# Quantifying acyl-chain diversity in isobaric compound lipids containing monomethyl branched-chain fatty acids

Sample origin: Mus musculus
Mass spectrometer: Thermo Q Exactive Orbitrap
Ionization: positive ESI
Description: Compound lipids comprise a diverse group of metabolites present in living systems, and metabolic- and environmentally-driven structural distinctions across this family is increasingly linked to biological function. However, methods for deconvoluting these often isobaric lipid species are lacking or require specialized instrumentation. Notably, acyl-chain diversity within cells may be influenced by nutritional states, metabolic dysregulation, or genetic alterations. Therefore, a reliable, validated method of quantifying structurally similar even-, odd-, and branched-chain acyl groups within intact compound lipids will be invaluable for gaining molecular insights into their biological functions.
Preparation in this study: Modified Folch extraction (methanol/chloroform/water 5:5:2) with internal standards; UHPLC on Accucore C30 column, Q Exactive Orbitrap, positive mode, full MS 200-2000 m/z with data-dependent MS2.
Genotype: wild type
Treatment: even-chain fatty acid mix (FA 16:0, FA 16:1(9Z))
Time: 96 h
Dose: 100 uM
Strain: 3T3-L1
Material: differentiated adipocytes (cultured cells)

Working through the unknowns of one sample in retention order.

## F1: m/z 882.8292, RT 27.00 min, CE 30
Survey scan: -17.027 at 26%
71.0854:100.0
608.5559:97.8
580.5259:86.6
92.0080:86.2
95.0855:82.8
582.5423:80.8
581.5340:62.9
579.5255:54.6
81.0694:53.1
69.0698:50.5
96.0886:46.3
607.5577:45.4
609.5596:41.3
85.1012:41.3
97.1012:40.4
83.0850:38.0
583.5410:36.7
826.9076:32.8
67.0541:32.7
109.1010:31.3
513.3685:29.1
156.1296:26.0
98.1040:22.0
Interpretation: Fragments with one fitting formula: 109.1010 C8H13+, 97.1012 C7H13+, 95.0855 C7H11+, 85.1012 C6H13+, 83.0850 C6H11+, 81.0694 C6H9+, 71.0854 C5H11+, 69.0698 C5H9+, 67.0541 C5H7+. No confident formula. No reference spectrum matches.

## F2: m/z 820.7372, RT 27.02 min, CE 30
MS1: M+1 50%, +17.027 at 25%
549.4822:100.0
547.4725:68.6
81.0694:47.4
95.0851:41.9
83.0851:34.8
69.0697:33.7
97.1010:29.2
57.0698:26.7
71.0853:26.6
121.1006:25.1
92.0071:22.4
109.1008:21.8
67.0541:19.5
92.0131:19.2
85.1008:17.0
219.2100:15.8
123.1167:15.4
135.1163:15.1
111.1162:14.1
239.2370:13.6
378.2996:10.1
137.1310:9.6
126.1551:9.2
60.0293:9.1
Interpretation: The ion is C51H98NO6+. Likely class: Glycerolipids.
Assigned peaks: 547.4725 = C35H63O4+; 378.2996 = C23H40NO3+; 239.2370 = C16H31O+; 219.2100 = C16H27+; 135.1163 = C10H15+; 123.1167 = C9H15+; 121.1006 = C9H13+; 111.1162 = C8H15+; 109.1008 = C8H13+; 97.1010 = C7H13+; 95.0851 = C7H11+; 85.1008 = C6H13+; 83.0851 = C6H11+; 81.0694 = C6H9+; 71.0853 = C5H11+; 69.0697 = C5H9+; 67.0541 = C5H7+; 57.0698 = C4H9+

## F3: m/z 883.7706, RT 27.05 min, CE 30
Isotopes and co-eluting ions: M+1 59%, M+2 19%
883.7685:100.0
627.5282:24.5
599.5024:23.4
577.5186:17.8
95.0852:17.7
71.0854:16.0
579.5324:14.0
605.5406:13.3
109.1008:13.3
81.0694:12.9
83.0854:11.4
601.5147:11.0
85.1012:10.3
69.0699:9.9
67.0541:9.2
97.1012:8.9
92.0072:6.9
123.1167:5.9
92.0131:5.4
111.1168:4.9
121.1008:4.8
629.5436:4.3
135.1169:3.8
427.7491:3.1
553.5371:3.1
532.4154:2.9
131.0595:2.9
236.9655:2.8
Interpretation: The ion is C55H104NaO6+. Likely class: Glycerolipids.
Assigned peaks: 883.7685 = precursor; 601.5147 = C37H70NaO4+; 577.5186 = C37H69O4+; 135.1169 = C10H15+; 123.1167 = C9H15+; 121.1008 = C9H13+; 111.1168 = C8H15+; 109.1008 = C8H13+; 97.1012 = C7H13+; 95.0852 = C7H11+; 85.1012 = C6H13+; 83.0854 = C6H11+; 81.0694 = C6H9+; 71.0854 = C5H11+; 69.0699 = C5H9+; 67.0541 = C5H7+

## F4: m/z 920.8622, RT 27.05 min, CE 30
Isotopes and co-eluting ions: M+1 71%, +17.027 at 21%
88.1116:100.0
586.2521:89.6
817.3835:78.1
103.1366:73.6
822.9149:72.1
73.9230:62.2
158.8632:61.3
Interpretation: Best ion formula, uncertain: C58H114NO6+. Some main peaks are unassigned, so the spectrum may be mixed.

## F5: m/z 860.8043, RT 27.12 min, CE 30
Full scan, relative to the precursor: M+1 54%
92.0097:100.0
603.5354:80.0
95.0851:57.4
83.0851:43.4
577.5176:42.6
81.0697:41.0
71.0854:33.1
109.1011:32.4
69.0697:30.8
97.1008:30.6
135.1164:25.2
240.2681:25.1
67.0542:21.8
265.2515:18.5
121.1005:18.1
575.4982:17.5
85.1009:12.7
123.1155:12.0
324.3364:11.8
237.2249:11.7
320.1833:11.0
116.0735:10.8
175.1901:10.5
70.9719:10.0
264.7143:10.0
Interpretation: Best ion formula, uncertain: C55H106NO5+.
Assigned peaks: 577.5176 = C37H69O4+; 265.2515 = C18H33O+; 240.2681 = C16H34N+; 135.1164 = C10H15+; 121.1005 = C9H13+; 109.1011 = C8H13+; 97.1008 = C7H13+; 95.0851 = C7H11+; 85.1009 = C6H13+; 83.0851 = C6H11+; 81.0697 = C6H9+; 71.0854 = C5H11+; 69.0697 = C5H9+; 67.0542 = C5H7+

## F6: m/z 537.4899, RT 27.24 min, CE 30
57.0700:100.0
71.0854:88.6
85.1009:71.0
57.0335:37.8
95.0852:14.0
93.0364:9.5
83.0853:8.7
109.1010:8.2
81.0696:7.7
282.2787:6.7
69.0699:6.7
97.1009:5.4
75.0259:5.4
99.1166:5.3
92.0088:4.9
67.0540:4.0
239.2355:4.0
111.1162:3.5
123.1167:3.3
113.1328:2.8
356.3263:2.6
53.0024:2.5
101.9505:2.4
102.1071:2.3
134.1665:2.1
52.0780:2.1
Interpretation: Fragments with one fitting formula: 109.1010 C8H13+, 99.1166 C7H15+, 97.1009 C7H13+, 95.0852 C7H11+, 85.1009 C6H13+, 83.0853 C6H11+, 81.0696 C6H9+, 71.0854 C5H11+, 69.0699 C5H9+, 57.0700 C4H9+, 57.0335 C3H5O+. No confident formula. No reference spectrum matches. The spectrum may be mixed.

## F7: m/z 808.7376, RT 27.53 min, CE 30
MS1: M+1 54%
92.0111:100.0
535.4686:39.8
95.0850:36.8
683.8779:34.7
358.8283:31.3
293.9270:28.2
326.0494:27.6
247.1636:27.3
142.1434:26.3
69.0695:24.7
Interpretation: Best ion formula, uncertain: C50H98NO6+.

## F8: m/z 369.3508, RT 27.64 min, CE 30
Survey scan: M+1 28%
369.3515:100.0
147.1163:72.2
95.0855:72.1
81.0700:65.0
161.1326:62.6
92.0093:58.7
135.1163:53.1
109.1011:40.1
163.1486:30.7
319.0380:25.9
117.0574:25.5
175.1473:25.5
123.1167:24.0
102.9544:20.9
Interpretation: Tentatively 5-beta-cholestan-3-beta,6-beta-diol, CC(C)CCCC(C)C1CCC2C3CC(O)C4CC(O)CCC4(C)C3CCC12C or a related isomer (C27H48O2, [M+H-2H2O]+). Likely class: Steroids and steroid derivatives.
Assigned peaks: 369.3515 = precursor; 175.1473 = C13H19+; 163.1486 = C12H19+; 161.1326 = C12H17+; 147.1163 = C11H15+; 135.1163 = C10H15+; 123.1167 = C9H15+; 109.1011 = C8H13+; 95.0855 = C7H11+; 81.0700 = C6H9+

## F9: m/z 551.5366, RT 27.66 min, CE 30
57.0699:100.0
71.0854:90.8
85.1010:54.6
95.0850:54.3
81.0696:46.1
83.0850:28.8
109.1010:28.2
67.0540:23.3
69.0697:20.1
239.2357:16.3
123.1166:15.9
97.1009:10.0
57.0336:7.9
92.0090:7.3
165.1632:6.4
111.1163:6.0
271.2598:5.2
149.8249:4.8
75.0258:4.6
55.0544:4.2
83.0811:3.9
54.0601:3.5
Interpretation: Fragments with one fitting formula: 165.1632 C12H21+, 123.1166 C9H15+, 111.1163 C8H15+, 109.1010 C8H13+, 97.1009 C7H13+, 95.0850 C7H11+, 85.1010 C6H13+, 83.0850 C6H11+, 81.0696 C6H9+, 71.0854 C5H11+, 69.0697 C5H9+, 67.0540 C5H7+, 57.0699 C4H9+, 57.0336 C3H5O+. No confident formula. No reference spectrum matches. The spectrum may be mixed.

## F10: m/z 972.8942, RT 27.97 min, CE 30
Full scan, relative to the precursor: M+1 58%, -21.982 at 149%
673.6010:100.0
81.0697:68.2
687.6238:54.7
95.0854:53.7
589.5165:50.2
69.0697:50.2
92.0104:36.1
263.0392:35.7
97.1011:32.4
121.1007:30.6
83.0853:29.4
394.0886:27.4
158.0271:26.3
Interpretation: The ion is C62H118NO6+. Likely class: Glycerolipids.
Assigned peaks: 589.5165 = C38H69O4+; 121.1007 = C9H13+; 97.1011 = C7H13+; 95.0854 = C7H11+; 83.0853 = C6H11+; 81.0697 = C6H9+; 69.0697 = C5H9+

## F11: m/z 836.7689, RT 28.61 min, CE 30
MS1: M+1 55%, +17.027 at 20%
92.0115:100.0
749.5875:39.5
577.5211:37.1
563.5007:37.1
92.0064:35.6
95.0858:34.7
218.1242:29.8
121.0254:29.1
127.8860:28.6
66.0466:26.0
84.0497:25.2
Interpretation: Best ion formula, uncertain: C52H102NO6+.

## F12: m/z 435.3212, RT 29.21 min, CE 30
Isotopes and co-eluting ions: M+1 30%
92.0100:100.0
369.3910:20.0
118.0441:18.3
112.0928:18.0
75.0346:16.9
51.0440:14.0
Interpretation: Formula candidates: C25H43N2O4+ (score 0.11, explains 32%). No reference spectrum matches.

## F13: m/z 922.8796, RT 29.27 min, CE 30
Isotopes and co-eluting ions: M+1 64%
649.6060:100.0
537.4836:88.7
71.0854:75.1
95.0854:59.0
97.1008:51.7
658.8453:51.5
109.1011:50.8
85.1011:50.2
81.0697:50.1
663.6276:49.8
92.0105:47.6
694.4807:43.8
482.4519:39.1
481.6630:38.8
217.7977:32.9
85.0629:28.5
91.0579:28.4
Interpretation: Best ion formula, uncertain: C58H116NO6+.
